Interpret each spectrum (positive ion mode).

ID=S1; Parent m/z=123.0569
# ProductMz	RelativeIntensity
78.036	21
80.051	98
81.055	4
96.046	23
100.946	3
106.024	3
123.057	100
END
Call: Precursor loses HCN to 96.046, HNCO to 80.051, CH3NO to 78.036. tR 3.2 min.

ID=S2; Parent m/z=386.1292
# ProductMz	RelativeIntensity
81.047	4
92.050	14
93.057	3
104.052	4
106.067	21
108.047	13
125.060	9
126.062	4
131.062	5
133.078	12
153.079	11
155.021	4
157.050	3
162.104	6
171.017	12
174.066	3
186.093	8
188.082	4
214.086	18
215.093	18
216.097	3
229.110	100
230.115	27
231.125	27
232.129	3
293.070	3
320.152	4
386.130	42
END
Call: Ion C18H20N5O3S+, likely [M+H]+ of C18H19N5O3S; structure open. tR 3.0 min.

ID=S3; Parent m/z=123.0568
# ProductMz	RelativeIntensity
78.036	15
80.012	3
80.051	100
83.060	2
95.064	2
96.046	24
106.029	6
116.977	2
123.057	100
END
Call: Precursor loses HCN to 96.046, HNCO to 80.051, CH3NO to 78.036. tR 3.2 min.

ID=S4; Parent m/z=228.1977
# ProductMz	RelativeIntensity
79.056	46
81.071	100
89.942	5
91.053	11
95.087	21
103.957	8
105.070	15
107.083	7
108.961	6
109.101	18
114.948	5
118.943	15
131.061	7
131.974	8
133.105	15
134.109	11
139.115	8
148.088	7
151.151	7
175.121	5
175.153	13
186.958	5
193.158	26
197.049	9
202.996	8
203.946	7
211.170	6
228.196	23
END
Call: Ion formula probably C13H26NO2+. (p = 0.55). tR 2.9 min.
Assigned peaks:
- 228.196: precursor
- 211.170: C13H23O2+ (loss of NH3)
- 193.158: C13H21O+ (loss of H2O + NH3)
- 109.101: C8H13+
- 105.070: C8H9+
- 95.087: C7H11+
- 91.053: C7H7+
- 81.071: C6H9+
- 79.056: C6H7+

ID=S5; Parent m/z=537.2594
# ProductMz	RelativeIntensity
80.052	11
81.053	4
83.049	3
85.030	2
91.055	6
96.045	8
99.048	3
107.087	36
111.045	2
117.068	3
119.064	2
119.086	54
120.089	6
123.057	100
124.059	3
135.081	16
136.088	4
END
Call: No annotation. tR 3.2 min.

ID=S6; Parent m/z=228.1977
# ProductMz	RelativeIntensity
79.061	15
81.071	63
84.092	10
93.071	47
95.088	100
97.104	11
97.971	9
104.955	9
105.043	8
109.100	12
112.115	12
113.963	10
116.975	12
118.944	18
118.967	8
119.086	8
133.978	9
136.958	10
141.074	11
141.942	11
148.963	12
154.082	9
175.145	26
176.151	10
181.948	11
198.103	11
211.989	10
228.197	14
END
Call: Ion formula probably C13H26NO2+. Some main peaks are unassigned, so the spectrum may be mixed. tR 2.9 min.

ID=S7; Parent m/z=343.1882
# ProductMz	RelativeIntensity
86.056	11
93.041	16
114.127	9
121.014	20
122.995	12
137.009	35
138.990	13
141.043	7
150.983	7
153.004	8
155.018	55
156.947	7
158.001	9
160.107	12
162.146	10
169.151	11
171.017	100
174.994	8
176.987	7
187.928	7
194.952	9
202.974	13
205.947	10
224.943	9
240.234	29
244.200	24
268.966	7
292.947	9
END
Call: No confident match or formula. tR 2.9 min.

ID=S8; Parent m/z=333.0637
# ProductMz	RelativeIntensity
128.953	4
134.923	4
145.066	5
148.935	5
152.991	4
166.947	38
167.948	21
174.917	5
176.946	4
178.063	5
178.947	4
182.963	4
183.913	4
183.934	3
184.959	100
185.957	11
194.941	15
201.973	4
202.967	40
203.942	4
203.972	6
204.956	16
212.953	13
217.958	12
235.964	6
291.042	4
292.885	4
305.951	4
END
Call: The ion is C12H14N4NaO4S+. Another ion of the same compound would help confirm this. Some main peaks are unassigned, so the spectrum may be mixed. tR 3.0 min.

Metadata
Mass spectrometer: maXis
Run type: blank
Dataset: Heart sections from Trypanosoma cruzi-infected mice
